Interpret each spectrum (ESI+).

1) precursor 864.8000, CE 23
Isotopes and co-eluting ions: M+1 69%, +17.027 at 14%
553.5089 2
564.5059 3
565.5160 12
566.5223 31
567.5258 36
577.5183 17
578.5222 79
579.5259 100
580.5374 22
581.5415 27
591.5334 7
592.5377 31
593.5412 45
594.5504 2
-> The ion is C54H106NO6+. RT 744 s.

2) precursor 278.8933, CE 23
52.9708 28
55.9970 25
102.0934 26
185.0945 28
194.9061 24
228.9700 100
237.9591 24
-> Likely inorganic or metal-containing ion. The spectrum may be mixed. RT 1496 s.

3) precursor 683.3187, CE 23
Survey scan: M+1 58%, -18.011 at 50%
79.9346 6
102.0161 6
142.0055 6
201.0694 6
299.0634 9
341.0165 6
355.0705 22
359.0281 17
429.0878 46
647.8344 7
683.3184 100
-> Likely siloxane background ion. RT 1588 s.

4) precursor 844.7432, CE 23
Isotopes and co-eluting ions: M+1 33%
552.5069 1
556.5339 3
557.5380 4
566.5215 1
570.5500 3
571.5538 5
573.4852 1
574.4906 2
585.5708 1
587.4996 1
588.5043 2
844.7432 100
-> The ion is C52H100NaO6+. The selected precursor is its M+1 isotope peak. RT 742 s.

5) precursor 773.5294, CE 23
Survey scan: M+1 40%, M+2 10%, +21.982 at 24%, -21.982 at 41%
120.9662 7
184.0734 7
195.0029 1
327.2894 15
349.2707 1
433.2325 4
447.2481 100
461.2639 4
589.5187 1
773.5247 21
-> Likely formula C40H79O10P ([M+Na]+, ion C40H79NaO10P+). Likely class: Glycerophospholipids. RT 400 s.
Assigned peaks: 773.5247 precursor; 461.2639 C21H43NaO7P+; 447.2481 C20H41NaO7P+; 327.2894 C20H39O3+

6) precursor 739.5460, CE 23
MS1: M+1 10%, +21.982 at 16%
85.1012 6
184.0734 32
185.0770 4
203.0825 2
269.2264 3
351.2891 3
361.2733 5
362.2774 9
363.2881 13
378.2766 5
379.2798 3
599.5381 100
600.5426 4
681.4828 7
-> Tentative composition C42H77NO7P+. RT 464 s.

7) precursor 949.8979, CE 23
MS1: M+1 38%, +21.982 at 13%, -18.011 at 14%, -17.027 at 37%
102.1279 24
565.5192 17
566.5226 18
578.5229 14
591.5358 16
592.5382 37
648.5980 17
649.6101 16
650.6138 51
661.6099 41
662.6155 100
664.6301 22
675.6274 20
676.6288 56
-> The ion is C60H118NO6+. The selected precursor is its M+1 isotope peak. RT 818 s.

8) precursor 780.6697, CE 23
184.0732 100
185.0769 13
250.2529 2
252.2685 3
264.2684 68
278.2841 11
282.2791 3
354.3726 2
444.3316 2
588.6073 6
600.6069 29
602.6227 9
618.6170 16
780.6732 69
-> Not annotated. The spectrum may be mixed. RT 505 s.

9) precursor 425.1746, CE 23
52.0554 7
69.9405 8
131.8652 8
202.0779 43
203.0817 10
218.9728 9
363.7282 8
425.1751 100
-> Formula candidates: C22H31Cl2N2O2+ (score 0.16, explains 53%). The spectrum may be mixed. RT 1332 s.

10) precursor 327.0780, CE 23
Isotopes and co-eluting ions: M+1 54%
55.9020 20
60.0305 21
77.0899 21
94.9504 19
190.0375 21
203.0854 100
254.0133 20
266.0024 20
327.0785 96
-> Unassigned. RT 1524 s.

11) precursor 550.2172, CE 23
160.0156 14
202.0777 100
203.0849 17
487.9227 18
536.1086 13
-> Formula candidates: C25H38NNaO9P+ (score 0.16, explains 70%); C20H42NO12P2+ (score 0.13, explains 70%). RT 1441 s.

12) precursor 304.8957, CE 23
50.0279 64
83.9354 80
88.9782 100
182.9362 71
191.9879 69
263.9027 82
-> Likely inorganic or metal-containing ion. RT 1400 s.

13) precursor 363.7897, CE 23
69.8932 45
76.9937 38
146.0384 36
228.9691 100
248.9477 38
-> Likely inorganic or metal-containing ion. RT 1483 s.

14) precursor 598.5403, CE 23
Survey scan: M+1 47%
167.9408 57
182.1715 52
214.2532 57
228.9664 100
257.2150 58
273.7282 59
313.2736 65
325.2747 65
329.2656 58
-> Tentative composition C36H72NO5+. RT 498 s.

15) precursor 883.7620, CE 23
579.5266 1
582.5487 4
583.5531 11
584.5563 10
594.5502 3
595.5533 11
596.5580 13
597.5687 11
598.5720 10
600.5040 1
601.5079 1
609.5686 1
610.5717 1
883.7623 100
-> Tentative composition C55H102NaO6+. The selected precursor is its M+2 isotope peak. The spectrum may be mixed. RT 738 s.

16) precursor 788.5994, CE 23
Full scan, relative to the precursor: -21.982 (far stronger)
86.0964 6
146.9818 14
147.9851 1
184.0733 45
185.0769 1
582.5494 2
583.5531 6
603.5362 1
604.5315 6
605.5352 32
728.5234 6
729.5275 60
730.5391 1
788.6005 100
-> Precursor loses C3H9N to 729.5275. RT 449 s.

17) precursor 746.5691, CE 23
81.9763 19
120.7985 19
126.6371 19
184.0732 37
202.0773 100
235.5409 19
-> Likely formula C41H80NO8P ([M+H]+, ion C41H81NO8P+). Likely class: Glycerophospholipids. RT 1379 s.
Assigned peaks: 184.0732 C5H15NO4P+

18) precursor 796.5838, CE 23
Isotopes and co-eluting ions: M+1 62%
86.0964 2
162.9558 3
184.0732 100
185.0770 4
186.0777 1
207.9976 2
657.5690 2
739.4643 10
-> Tentative composition C45H83NO8P+. Likely class: Glycerophospholipids. RT 452 s.
Assigned peaks: 184.0732 C5H15NO4P+

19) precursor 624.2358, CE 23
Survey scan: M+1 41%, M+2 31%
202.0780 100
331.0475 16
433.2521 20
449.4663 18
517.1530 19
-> Unassigned. RT 1518 s.

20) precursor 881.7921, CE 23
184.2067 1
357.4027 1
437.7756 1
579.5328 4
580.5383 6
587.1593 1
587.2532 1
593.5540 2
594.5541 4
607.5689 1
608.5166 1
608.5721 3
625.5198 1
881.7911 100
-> Tentative composition C56H106NaO5+. Another ion of the same compound would help confirm this. The spectrum may be mixed. RT 788 s.

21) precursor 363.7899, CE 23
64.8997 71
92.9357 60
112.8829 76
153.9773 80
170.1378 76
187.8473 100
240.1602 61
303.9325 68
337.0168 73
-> Likely inorganic or metal-containing ion. RT 1511 s.

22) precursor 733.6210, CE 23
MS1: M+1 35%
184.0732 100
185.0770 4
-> Likely formula C41H85N2O6P ([M+H]+, ion C41H86N2O6P+). Likely class: Sphingolipids. RT 453 s.
Assigned peaks: 184.0732 C5H15NO4P+

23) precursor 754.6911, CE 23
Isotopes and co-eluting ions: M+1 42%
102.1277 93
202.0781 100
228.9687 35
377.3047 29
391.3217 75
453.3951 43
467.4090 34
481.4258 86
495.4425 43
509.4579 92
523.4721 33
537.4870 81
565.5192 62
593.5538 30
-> The ion is C46H92NO6+. Likely class: Glycerolipids. RT 660 s.
Assigned peaks: 565.5192 C36H69O4+ (C10H23NO2 lost); 537.4870 C34H65O4+; 523.4721 C33H63O4+; 509.4579 C32H61O4+; 481.4258 C30H57O4+; 467.4090 C29H55O4+; 453.3951 C28H53O4+; 391.3217 C25H43O3+; 377.3047 C24H41O3+

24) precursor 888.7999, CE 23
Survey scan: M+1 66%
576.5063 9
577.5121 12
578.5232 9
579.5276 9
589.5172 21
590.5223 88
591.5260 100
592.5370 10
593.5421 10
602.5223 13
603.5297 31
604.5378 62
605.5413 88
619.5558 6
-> The ion is C56H106NO6+. RT 732 s.

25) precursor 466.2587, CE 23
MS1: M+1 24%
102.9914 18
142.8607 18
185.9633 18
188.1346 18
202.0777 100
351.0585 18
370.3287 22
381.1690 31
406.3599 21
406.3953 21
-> Formula candidates: C28H36NO5+ (score 0.12, explains 31%). RT 1237 s.

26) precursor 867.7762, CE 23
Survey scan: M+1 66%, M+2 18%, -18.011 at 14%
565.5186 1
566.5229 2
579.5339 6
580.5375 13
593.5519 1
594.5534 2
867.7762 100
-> The ion is C55H104NaO5+. Another ion of the same compound would help confirm this. RT 774 s.

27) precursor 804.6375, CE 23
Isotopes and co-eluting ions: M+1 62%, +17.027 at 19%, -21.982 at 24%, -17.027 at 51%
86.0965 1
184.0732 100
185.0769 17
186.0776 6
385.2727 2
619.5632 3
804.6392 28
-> Probably PC 37:1, C45H88NO8P, as [M+H]+. The selected precursor is its M+2 isotope peak. RT 501 s.

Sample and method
Sample origin: Homo sapiens
Mass spectrometer: Thermo Orbitrap Exploris 240
Material: cultured fibroblast cells
Time: 72 hours post infection
Treatment: HCMV infection (TB40/E-GFP)
Strain: HFF-hTERT fibroblasts
This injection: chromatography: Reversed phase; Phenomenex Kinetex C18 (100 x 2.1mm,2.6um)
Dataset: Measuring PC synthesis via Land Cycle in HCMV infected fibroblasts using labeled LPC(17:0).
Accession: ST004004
